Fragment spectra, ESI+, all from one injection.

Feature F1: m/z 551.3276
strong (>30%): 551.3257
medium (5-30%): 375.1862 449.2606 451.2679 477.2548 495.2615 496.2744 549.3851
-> Likely siloxane background ion. This scan alone may not settle the call. Estimated probability 0.80. Observed at 8.7 min.

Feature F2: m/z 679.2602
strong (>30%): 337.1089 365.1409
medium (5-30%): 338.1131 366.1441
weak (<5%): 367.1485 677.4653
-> Tentative formulas, best first: C33H43O15+ (91% of fragment height); C31H44NaO15+ (91% of fragment height). Observed at 8.6 min.

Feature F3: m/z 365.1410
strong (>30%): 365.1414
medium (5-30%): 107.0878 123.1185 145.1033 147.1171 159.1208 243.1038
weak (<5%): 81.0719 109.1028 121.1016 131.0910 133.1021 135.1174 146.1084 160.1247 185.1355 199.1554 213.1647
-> Small ions: 147.1171 C11H15+, 135.1174 C10H15+, 133.1021 C10H13+, 123.1185 C9H15+, 121.1016 C9H13+. Observed at 8.8 min.

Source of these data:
Species: Homo sapiens
MS platform: maXis
Preparation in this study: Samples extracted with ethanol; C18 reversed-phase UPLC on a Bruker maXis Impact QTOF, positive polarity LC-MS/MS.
Clinical group: healthy late preterm infant
Material: oral cavity swab
Method: C18 RP-UPLC maXis Impact positive mode
